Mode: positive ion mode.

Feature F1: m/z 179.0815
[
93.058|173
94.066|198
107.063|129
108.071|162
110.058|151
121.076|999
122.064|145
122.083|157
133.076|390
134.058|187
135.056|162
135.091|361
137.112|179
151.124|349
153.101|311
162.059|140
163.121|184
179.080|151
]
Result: The ion is C9H11N2O2+. RT 0.8 min.

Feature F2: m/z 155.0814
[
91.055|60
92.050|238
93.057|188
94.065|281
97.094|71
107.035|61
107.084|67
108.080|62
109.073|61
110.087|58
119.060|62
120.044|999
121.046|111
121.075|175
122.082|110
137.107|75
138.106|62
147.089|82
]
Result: The ion is C7H11N2O2+. A better scan would help confirm this. (p = 0.97). RT 0.9 min.
Annotated peaks: 92.050 C6H6N+; 93.057 C6H7N+•; 94.065 C6H8N+; 119.060 C7H7N2+; 120.044 C7H6NO+

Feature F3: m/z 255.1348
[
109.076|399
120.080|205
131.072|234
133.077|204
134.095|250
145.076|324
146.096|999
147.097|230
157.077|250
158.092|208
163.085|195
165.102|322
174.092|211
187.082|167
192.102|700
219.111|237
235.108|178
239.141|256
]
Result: Likely formula C12H18N2O4 ([M+H]+, ion C12H19N2O4+). (p = 0.80). RT 0.9 min.
Annotated peaks: 109.076 C6H9N2+; 120.080 C8H10N+; 131.072 C9H9N+•; 133.077 C8H9N2+; 145.076 C9H9N2+; 146.096 C10H12N+; 157.077 C10H9N2+; 165.102 C9H13N2O+; 174.092 C11H12NO+; 192.102 C11H14NO2+; 219.111 C12H15N2O2+

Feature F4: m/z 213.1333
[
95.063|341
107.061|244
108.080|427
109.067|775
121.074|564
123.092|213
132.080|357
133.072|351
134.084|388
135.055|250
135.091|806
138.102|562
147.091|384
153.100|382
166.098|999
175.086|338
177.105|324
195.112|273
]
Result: Precursor loses C2H5NO2 to 138.102. Fragments with one fitting formula: 123.092 C7H11N2+. RT 0.9 min.

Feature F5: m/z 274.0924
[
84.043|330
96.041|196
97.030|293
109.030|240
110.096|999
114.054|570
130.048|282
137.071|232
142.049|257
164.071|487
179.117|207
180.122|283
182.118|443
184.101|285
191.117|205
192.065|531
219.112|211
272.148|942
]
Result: Best ion formula, uncertain: C11H16NO7+. RT 0.9 min.

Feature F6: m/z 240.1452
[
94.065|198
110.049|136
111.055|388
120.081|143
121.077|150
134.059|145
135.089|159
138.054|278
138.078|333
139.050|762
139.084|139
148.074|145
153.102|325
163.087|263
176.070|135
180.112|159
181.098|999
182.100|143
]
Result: Best ion formula, uncertain: C10H18N5O2+. The call may need more than this one scan. (p = 0.74). RT 1.0 min.
Annotated peaks: 94.065 C6H8N+; 111.055 C5H7N2O+; 120.081 C8H10N+; 121.077 C7H9N2+; 134.059 C8H8NO+; 138.054 C7H8NO2+; 138.078 C5H8N5+; 139.050 C6H7N2O2+; 148.074 C7H8N4+•; 153.102 C8H13N2O+; 163.087 C9H11N2O+; 176.070 C8H8N4O+•; 180.112 C9H14N3O+; 181.098 C9H13N2O2+

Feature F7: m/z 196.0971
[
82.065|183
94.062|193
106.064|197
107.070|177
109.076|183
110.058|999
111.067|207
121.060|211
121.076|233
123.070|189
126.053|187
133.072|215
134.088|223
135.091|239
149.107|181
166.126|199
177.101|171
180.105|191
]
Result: Best ion formula, uncertain: C10H14NO3+. A better scan would help confirm this. Some main peaks are unassigned, so the spectrum may be mixed. RT 1.0 min.

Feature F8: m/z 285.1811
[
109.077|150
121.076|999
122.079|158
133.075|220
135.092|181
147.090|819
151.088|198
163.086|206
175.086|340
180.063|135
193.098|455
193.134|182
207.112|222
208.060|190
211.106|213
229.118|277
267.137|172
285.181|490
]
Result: Best ion formula, uncertain: C14H25N2O4+. (p = 0.56). RT 1.0 min.
Annotated peaks: 121.076 C7H9N2+; 133.075 C8H9N2+; 193.134 C11H17N2O+; 207.112 C11H15N2O2+; 211.106 C10H15N2O3+; 229.118 C10H17N2O4+; 285.181 C14H25N2O4+ (precursor)

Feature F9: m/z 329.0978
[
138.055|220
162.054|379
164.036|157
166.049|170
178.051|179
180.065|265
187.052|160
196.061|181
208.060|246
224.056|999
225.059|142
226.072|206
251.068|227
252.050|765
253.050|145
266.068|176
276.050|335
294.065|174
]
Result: Likely formula C13H16N2O8 ([M+H]+, ion C13H17N2O8+). (p = 0.85). RT 1.1 min.
Annotated peaks: 138.055 C7H8NO2+; 162.054 C9H8NO2+; 166.049 C8H8NO3+; 178.051 C9H8NO3+; 180.065 C9H10NO3+; 196.061 C9H10NO4+; 208.060 C10H10NO4+; 224.056 C10H10NO5+; 226.072 C10H12NO5+; 252.050 C11H10NO6+; 276.050 C13H10NO6+

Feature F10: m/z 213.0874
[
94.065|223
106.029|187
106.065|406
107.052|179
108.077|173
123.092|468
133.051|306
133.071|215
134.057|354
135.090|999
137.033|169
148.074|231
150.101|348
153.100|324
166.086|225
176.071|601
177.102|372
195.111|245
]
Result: Best ion formula, uncertain: C9H13N2O4+. RT 1.1 min.

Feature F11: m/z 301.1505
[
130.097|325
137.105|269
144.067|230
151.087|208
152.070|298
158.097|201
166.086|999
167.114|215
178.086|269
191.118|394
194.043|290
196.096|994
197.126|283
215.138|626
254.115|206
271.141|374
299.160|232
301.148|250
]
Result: Precursor loses CH2O to 271.141. Fragments with one fitting formula: 158.097 C11H12N+, 130.097 C5H12N3O+. Ranked ion formulas (unconfirmed): C12H21N4O5+ (71% of fragment height). RT 1.1 min.

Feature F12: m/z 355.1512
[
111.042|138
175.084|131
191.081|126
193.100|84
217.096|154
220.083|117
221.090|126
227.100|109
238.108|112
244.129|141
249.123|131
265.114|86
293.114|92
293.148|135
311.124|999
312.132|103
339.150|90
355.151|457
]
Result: Ranked ion formulas (unconfirmed): C16H23N2O7+ (87% of fragment height). RT 1.1 min.

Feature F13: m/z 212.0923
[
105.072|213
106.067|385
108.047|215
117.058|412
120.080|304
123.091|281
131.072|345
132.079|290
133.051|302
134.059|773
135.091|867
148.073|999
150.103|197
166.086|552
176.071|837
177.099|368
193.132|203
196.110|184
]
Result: The ion is C10H14NO4+. A better scan would help confirm this. RT 1.1 min.

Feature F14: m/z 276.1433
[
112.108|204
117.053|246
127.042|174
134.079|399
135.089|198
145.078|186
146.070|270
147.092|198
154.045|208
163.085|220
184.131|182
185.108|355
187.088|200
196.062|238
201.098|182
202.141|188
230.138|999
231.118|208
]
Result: Precursor loses CH2O2 to 230.138. RT 1.1 min.

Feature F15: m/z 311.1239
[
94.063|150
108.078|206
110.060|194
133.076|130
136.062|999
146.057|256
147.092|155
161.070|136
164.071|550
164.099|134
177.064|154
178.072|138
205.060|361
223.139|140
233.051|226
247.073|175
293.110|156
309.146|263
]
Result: Likely Glutamyltyrosine, NC(CCC(=O)NC(Cc1ccc(O)cc1)C(=O)O)C(=O)O (C14H18N2O6, [M+H]+). A better scan would help confirm this. (p = 0.82). RT 1.1 min.
Annotated peaks: 110.060 C6H8NO+; 133.076 C8H9N2+; 136.062 C7H8N2O+•; 161.070 C9H9N2O+; 164.071 C9H10NO2+; 178.072 C6H12NO5+; 205.060 C10H9N2O3+; 247.073 C12H11N2O4+
Structure candidates for C14H18N2O6 [M+H]+, most likely first: Glutamyltyrosine, NC(CCC(=O)NC(Cc1ccc(O)cc1)C(=O)O)C(=O)O 82%; not listed 18%

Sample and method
Source: Solanum tuberosum
Mass spectrometer: maXis Impact
Study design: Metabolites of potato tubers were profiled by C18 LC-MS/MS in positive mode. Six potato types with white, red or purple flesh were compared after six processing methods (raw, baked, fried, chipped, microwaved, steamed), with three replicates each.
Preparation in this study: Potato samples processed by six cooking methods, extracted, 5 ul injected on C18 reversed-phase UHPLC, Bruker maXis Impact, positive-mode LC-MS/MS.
Strain: Mountain Rose
Material: potato tuber
Flesh color: Red
Method: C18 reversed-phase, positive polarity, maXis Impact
Treatment: Chips
Title: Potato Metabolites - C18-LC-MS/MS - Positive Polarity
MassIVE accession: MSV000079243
